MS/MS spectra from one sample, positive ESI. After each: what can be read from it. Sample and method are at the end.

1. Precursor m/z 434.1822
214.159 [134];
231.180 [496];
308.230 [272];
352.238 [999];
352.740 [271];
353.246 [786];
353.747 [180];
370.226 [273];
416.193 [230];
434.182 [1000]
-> Formula: undetermined. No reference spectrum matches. RT 413 s.

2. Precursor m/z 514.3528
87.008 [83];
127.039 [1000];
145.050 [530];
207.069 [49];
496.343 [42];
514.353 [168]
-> Ion formula C31H48NO5+; adduct and structure open. A better scan would help confirm this. RT 456 s.

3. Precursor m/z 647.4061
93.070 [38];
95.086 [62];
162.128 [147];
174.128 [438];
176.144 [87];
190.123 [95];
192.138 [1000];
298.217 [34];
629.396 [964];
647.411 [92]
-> Mass differences fit H2O to 629.396. Fragments with one fitting formula: 174.128 C12H16N+, 162.128 C11H16N+, 95.086 C7H11+. Candidate ion formulas, none certain: C39H55N2O6+ (97% of fragment height). The first would be C39H54N2O6 as [M+H]+. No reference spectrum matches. RT 433 s.

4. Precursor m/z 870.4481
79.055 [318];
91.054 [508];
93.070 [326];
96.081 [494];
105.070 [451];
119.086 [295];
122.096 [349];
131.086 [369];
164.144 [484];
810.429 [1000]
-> Mass differences fit C2H4O2 to 810.429. Ion formula probably C43H68NO17+. RT 469 s.

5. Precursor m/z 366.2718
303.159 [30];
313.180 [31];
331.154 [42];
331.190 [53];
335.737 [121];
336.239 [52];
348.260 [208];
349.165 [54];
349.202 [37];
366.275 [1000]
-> Mass differences fit H2O to 348.260. Formula: undetermined. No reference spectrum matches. RT 478 s.

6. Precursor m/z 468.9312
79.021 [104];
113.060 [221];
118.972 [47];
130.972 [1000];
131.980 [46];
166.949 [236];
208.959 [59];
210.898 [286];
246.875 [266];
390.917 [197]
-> Likely inorganic or metal-containing ion. RT 416 s.

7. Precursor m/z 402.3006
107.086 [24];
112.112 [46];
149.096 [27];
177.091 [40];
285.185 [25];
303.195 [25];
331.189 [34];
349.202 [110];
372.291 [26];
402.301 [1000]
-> Mass differences fit CH2O to 372.291. Ion formula probably C25H40NO3+. RT 459 s.

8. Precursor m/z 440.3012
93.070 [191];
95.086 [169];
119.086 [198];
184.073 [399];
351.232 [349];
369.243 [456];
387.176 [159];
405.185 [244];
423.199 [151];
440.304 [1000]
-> Fragments with one fitting formula: 119.086 C9H11+, 95.086 C7H11+, 93.070 C7H9+. Formula: undetermined. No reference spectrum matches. RT 493 s.

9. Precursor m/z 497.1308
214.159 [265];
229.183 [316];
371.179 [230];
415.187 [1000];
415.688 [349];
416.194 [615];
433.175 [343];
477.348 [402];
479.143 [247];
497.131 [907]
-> Formula: undetermined. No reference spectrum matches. RT 449 s.

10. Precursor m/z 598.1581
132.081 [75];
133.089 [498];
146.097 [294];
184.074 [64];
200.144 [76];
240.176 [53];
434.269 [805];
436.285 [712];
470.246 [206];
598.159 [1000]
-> Fragments with one fitting formula: 146.097 C10H12N+, 132.081 C9H10N+. Formula: undetermined. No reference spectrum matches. RT 468 s.

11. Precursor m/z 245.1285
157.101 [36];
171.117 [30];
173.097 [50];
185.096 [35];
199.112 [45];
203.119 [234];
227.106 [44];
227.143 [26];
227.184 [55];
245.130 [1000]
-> Mass differences fit C2H2O to 203.119. Ion formula probably C14H17N2O2+. RT 438 s.

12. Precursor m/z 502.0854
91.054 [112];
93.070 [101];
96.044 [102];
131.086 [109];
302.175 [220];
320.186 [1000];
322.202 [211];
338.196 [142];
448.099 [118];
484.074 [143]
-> Fragments with one fitting formula: 131.086 C10H11+, 96.044 C5H6NO+, 91.054 C7H7+. Formula: undetermined. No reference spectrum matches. RT 410 s.

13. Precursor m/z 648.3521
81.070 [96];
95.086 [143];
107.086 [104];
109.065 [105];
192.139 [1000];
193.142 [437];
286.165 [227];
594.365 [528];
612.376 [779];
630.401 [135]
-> Mass differences fit HCl to 612.376. Fragments with one fitting formula: 109.065 C7H9O+, 107.086 C8H11+, 95.086 C7H11+. Formula: undetermined. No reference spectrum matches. RT 425 s.

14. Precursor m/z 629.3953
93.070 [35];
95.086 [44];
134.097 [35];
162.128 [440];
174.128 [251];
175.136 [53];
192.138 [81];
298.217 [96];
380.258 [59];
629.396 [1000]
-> Fragments with one fitting formula: 174.128 C12H16N+, 162.128 C11H16N+, 95.086 C7H11+. Candidate ion formulas, none certain: C39H53N2O5+ (100% of fragment height). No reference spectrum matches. RT 428 s.

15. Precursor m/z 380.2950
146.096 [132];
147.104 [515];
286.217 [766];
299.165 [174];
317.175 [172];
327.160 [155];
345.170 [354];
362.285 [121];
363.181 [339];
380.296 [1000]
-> Mass differences fit H2O to 362.285. Fragments with one fitting formula: 146.096 C10H12N+. Formula: undetermined. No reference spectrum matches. RT 447 s.

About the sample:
Source given for the study: Ocean Environmental Samples
Mass spectrometer: Q Exactive
Method: Q Exactive LC-MS
Dataset: 220420 PlumesBlooms EnvMetabOrbi
